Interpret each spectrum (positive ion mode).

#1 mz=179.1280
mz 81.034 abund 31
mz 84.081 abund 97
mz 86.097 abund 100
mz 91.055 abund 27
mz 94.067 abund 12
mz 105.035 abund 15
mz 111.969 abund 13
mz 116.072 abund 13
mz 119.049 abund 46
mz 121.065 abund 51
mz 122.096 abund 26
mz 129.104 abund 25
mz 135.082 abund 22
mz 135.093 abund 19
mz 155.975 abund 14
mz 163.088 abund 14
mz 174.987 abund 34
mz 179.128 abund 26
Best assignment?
Low-mass fragments fit 122.096 C8H12N+, 86.097 C5H12N+, 84.081 C5H10N+. Often a marker: 86.097 (leucine or isoleucine immonium), 84.081 (lysine or pipecolate immonium); isomers are possible. RT 107 s.

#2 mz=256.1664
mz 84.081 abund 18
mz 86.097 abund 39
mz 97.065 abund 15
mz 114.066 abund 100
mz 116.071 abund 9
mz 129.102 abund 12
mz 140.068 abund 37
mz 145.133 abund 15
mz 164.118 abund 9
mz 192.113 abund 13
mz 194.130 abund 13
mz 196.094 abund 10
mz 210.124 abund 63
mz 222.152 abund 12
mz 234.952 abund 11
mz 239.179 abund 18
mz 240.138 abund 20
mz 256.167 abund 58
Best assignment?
Low-mass fragments fit 164.118 C9H14N3+, 116.071 C5H10NO2+, 97.065 C6H9O+, 86.097 C5H12N+, 84.081 C5H10N+. Often a marker: 86.097 (leucine or isoleucine immonium), 84.081 (lysine or pipecolate immonium); isomers are possible. RT 94 s.

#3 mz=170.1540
mz 83.086 abund 12 C6H11+ loss of C4H9NO
mz 84.081 abund 15 C5H10N+ loss of C5H10O
mz 86.097 abund 28 C5H12N+ loss of C5H8O
mz 89.071 abund 44
mz 95.086 abund 16 C7H11+ loss of C3H9NO
mz 99.081 abund 26 C6H11O+ loss of C4H9N
mz 107.952 abund 8
mz 111.044 abund 7
mz 112.112 abund 41 C7H14N+ loss of C3H6O
mz 125.096 abund 8 C8H13O+ loss of C2H7N
mz 125.961 abund 10
mz 126.128 abund 8 C8H16N+ loss of C2H4O
mz 128.107 abund 8 C7H14NO+ loss of C3H6
mz 130.123 abund 14 C7H16NO+ loss of C3H4
mz 130.966 abund 19
mz 148.977 abund 51
mz 154.122 abund 10 C9H16NO+ loss of CH4
mz 170.154 abund 100 C10H20NO+ (precursor)
Identity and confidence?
Ion C10H20NO+, likely [M+H]+ of C10H19NO; structure open. Confidence 0.74. RT 100 s.

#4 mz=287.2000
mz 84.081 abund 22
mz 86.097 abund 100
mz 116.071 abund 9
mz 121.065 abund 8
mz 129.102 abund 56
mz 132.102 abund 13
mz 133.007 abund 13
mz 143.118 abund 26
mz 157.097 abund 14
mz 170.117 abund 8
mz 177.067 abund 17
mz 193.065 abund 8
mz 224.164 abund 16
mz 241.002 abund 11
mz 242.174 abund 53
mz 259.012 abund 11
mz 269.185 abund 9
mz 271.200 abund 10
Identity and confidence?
Low-mass fragments fit 86.097 C5H12N+, 84.081 C5H10N+. Often a marker: 86.097 (leucine or isoleucine immonium), 84.081 (lysine or pipecolate immonium); isomers are possible. RT 108 s.

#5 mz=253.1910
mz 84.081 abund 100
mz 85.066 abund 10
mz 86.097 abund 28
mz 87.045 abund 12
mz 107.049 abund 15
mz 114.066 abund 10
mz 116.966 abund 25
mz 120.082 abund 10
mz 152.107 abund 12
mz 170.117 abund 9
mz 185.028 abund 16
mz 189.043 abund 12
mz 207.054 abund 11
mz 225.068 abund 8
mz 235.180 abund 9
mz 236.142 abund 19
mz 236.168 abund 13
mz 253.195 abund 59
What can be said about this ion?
Candidate ion formulas, none certain: C14H25N2O2+ (45% of fragment height). If right, neutral C14H24N2O2, [M+H]+. Assuming C14H25N2O2+: fragments: 235.180 C14H23N2O+, 170.117 C9H16NO2+, 152.107 C9H14NO+, 107.049 C7H7O+, 87.045 C4H7O2+, 86.097 C5H12N+, 84.081 C5H10N+. RT 110 s.

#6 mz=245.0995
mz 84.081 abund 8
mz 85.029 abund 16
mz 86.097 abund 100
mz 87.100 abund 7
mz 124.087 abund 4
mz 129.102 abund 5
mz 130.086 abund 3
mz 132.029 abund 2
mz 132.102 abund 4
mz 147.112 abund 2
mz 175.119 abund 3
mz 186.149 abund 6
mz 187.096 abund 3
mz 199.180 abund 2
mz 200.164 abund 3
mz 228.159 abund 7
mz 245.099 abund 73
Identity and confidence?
Low-mass fragments fit 86.097 C5H12N+, 84.081 C5H10N+. Often a marker: 86.097 (leucine or isoleucine immonium); isomers are possible. RT 92 s.

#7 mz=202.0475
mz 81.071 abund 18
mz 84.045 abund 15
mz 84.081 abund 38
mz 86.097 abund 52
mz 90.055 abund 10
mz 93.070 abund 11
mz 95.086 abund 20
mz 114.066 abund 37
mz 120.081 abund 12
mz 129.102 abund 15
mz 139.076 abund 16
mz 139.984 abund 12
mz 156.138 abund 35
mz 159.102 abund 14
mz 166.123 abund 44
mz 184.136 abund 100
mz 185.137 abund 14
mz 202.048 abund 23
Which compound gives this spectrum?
The ion is C9H9NNaO3+. This ion alone may not settle the call. Some main peaks are unassigned, so the spectrum may be mixed. RT 96 s.

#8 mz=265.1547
mz 84.045 abund 3
mz 84.082 abund 5
mz 86.097 abund 8 C5H12N+ loss of C9H9NO3
mz 89.060 abund 6
mz 99.044 abund 2
mz 110.072 abund 4
mz 115.088 abund 2
mz 116.072 abund 3
mz 118.087 abund 2
mz 120.081 abund 100 C8H10N+ loss of C6H11NO3
mz 121.084 abund 12
mz 129.104 abund 2
mz 130.050 abund 6 C5H8NO3+ loss of C9H13N
mz 136.075 abund 4
mz 198.051 abund 3
mz 206.120 abund 3
mz 219.149 abund 3
mz 250.148 abund 3
Which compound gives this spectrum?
Likely Phenylalanylvaline, CC(C)C(NC(=O)C(N)Cc1ccccc1)C(=O)O or a close isomer (C14H20N2O3, [M+H]+). Confidence 0.89. RT 91 s.
Candidates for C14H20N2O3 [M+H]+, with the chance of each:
- Phenylalanylvaline, CC(C)C(NC(=O)C(N)Cc1ccccc1)C(=O)O, p=89%
- something else, p=11%

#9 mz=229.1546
mz 84.081 abund 9 C5H10N+ loss of C6H11NO3
mz 86.097 abund 33 C5H12N+ loss of C6H9NO3
mz 87.081 abund 4 C5H11O+ loss of C6H10N2O2
mz 95.086 abund 11 C7H11+ loss of C4H10N2O3
mz 112.076 abund 26 C6H10NO+ loss of C5H11NO2
mz 116.071 abund 7 C5H10NO2+ loss of C6H11NO
mz 129.102 abund 9 C6H13N2O+ loss of C5H8O2
mz 156.102 abund 3 C8H14NO2+ loss of C3H7NO
mz 157.099 abund 10
mz 158.096 abund 5 C11H12N+ loss of H9NO3
mz 158.119 abund 4
mz 185.031 abund 3
mz 185.128 abund 5 C9H17N2O2+ loss of C2H4O
mz 205.065 abund 4
mz 211.147 abund 9
mz 212.167 abund 9
mz 213.163 abund 13
mz 229.154 abund 100 C11H21N2O3+ (precursor)
Best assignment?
Ion C11H21N2O3+, likely [M+H]+ of C11H20N2O3; structure open. Confidence 0.81. RT 103 s.

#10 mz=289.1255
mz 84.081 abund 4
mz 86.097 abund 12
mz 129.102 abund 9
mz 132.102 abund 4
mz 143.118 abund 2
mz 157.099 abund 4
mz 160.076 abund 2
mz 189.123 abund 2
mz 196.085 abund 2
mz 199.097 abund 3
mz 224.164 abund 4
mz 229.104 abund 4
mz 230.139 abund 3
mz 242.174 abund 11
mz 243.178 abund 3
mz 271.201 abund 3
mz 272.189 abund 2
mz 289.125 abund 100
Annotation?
Neutral losses: C2H4O2 to 229.104. Low-mass fragments fit 86.097 C5H12N+, 84.081 C5H10N+. Often a marker: 86.097 (leucine or isoleucine immonium), 84.081 (lysine or pipecolate immonium); isomers are possible. RT 111 s.

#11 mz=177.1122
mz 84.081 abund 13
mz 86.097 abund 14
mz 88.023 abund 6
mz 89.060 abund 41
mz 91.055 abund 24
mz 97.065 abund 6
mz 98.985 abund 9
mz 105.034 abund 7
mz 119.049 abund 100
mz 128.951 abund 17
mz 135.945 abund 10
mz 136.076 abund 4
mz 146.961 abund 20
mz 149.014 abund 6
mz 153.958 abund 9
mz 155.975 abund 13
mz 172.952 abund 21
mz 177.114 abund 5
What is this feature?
Low-mass fragments fit 89.060 C4H9O2+, 86.097 C5H12N+, 84.081 C5H10N+. Often a marker: 89.060 (polyethylene glycol unit); isomers are possible. RT 92 s.

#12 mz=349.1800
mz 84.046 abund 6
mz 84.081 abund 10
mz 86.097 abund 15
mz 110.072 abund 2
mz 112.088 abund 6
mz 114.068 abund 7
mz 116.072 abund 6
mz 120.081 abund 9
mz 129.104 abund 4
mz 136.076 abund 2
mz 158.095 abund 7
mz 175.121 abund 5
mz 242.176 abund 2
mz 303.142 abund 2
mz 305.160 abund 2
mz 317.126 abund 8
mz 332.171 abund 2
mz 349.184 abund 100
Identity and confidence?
Low-mass fragments fit 136.076 C8H10NO+, 120.081 C8H10N+, 86.097 C5H12N+, 84.081 C5H10N+. Often a marker: 136.076 (tyrosine immonium), 120.081 (phenylalanine immonium), 86.097 (leucine or isoleucine immonium); isomers are possible. RT 91 s.

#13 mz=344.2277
mz 84.081 abund 3
mz 86.097 abund 4
mz 87.044 abund 3
mz 89.060 abund 100 C4H9O2+ from *CCOCCO
mz 90.063 abund 5
mz 110.071 abund 19
mz 133.086 abund 72 C6H13O3+ from *CCOCCOCCO
mz 134.089 abund 6
mz 156.077 abund 14
mz 177.112 abund 17 C8H17O4+ from *CCOCCOCCOCCO
mz 178.115 abund 2
mz 221.138 abund 3
mz 224.066 abund 4
mz 239.149 abund 4 C10H23O6+ from *OCCOCCOCCOCCOCCO
mz 283.175 abund 3
mz 327.201 abund 38 C14H31O8+ loss of NH3
mz 328.204 abund 8
Annotation?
Likely heptaethylene glycol, OCCOCCOCCOCCOCCOCCOCCO (C14H30O8, [M+NH4]+). Confidence 0.81. RT 111 s.
Candidates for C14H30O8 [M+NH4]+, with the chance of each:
- heptaethylene glycol, OCCOCCOCCOCCOCCOCCOCCO, p=81%
- something else, p=19%

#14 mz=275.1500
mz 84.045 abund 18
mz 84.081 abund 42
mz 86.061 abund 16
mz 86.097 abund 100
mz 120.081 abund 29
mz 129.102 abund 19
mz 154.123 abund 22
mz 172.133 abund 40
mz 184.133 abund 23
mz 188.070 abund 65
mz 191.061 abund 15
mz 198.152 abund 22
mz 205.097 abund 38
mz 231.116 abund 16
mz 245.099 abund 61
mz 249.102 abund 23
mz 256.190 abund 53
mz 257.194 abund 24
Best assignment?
Low-mass fragments fit 120.081 C8H10N+, 86.097 C5H12N+, 84.081 C5H10N+, 84.045 C4H6NO+. Often a marker: 120.081 (phenylalanine immonium), 86.097 (leucine or isoleucine immonium), 84.081 (lysine or pipecolate immonium); isomers are possible. RT 105 s.

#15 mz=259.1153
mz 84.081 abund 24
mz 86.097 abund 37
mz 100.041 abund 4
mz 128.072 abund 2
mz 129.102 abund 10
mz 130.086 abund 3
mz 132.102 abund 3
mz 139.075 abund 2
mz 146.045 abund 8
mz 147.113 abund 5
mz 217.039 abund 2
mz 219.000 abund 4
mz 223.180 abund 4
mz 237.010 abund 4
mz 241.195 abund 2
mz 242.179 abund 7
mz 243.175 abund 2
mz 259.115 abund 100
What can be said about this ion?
Low-mass fragments fit 147.113 C6H15N2O2+, 86.097 C5H12N+, 84.081 C5H10N+. Often a marker: 86.097 (leucine or isoleucine immonium), 84.081 (lysine or pipecolate immonium); isomers are possible. RT 101 s.

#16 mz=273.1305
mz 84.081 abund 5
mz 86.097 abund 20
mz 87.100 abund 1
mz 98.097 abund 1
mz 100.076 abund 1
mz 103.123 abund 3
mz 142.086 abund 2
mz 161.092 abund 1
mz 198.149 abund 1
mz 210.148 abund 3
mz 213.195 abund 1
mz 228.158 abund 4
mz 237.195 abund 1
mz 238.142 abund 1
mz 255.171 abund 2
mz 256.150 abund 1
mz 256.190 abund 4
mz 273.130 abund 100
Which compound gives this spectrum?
Low-mass fragments fit 98.097 C6H12N+. RT 111 s.

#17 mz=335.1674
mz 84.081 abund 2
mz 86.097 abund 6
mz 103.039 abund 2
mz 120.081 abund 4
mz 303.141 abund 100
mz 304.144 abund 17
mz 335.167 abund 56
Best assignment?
Neutral losses: CH4O to 303.141. Low-mass fragments fit 86.097 C5H12N+. RT 101 s.

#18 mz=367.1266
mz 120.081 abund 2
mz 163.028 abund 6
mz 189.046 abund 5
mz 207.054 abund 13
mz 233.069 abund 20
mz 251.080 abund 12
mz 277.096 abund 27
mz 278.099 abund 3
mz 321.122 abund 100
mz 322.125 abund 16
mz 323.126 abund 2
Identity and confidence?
Candidate ion formulas, none certain: C18H20N2NaO5+ (87% of fragment height). Neutral losses: CH2O2 to 321.122. RT 92 s.

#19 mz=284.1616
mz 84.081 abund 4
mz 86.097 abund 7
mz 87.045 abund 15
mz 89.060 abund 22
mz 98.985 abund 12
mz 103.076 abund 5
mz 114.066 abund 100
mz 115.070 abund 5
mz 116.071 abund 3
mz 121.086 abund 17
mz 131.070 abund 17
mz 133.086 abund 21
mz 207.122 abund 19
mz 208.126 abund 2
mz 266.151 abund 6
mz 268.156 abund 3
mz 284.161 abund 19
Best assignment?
Candidate ion formulas, none certain: C13H22N3O4+ (83% of fragment height). Low-mass fragments fit 121.086 C5H13O3+, 89.060 C4H9O2+, 87.045 C4H7O2+, 86.097 C5H12N+. Often a marker: 89.060 (polyethylene glycol unit); isomers are possible. RT 112 s.

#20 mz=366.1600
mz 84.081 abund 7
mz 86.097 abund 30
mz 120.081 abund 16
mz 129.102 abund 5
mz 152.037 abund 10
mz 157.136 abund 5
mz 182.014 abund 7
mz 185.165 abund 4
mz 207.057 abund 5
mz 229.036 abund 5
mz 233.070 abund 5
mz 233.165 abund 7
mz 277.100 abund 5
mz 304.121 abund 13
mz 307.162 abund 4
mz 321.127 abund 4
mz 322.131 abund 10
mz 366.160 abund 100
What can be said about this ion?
Low-mass fragments fit 120.081 C8H10N+, 86.097 C5H12N+, 84.081 C5H10N+. Often a marker: 120.081 (phenylalanine immonium), 86.097 (leucine or isoleucine immonium), 84.081 (lysine or pipecolate immonium); isomers are possible. RT 109 s.

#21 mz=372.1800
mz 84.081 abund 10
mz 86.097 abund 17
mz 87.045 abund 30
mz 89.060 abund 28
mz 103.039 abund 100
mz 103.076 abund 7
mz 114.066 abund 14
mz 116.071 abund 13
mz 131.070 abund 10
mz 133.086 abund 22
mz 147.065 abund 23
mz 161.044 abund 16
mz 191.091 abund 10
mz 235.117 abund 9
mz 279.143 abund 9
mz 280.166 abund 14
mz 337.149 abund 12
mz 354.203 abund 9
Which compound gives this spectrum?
Candidate ion formulas, none certain: C21H26NO5+ (79% of fragment height). Assuming C21H26NO5+: peaks explained: 191.091 C8H15O5+, 161.044 C6H9O5+, 147.065 C6H11O4+, 131.070 C6H11O3+, 116.071 C5H10NO2+, 103.076 C5H11O2+, 103.039 C4H7O3+, 87.045 C4H7O2+, 86.097 C5H12N+, 84.081 C5H10N+. RT 110 s.

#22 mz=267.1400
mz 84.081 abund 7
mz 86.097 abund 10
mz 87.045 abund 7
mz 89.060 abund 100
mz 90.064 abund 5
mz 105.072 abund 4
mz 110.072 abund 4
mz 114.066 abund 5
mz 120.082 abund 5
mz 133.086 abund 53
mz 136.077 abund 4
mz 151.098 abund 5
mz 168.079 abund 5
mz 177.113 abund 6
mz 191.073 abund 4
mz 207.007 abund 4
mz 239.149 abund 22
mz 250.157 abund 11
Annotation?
Low-mass fragments fit 89.060 C4H9O2+. Often a marker: 89.060 (polyethylene glycol unit); isomers are possible. RT 97 s.

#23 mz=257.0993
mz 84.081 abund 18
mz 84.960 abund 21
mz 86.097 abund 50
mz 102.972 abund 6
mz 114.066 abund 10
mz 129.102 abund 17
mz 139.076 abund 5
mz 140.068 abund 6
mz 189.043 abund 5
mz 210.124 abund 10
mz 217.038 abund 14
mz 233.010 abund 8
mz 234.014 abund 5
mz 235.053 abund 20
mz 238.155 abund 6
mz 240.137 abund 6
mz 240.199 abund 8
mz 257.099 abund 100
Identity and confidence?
No confident match or formula. RT 104 s.

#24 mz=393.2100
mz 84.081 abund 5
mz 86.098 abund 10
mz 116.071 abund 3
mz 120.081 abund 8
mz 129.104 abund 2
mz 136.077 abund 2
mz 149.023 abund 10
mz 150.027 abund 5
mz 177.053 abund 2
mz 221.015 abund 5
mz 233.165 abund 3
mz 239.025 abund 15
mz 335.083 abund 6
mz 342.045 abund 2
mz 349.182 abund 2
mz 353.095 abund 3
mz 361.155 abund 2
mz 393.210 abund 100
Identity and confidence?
Low-mass fragments fit 120.081 C8H10N+, 116.071 C5H10NO2+, 84.081 C5H10N+. Often a marker: 120.081 (phenylalanine immonium), 84.081 (lysine or pipecolate immonium); isomers are possible. RT 109 s.

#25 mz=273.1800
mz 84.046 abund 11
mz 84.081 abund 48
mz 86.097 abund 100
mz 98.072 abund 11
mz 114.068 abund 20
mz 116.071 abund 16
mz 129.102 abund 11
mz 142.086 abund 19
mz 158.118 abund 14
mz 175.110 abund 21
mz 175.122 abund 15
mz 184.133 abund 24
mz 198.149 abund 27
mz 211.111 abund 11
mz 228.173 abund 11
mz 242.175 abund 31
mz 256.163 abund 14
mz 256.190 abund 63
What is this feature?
Neutral losses: C2H5NO2 to 198.149. Low-mass fragments fit 116.071 C5H10NO2+, 86.097 C5H12N+, 84.081 C5H10N+. Often a marker: 86.097 (leucine or isoleucine immonium), 84.081 (lysine or pipecolate immonium); isomers are possible. RT 93 s.

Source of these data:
Source: Homo sapiens
Mass spectrometer: Q Exactive
Preparation in this study: Dry skin swabs extracted and analysed by LC-MS on a Q Exactive; injection and extraction blanks included.
This injection: clinical group: post rupture; material: skin swab, left hip (dry swab); time: 16 days since placement
Study: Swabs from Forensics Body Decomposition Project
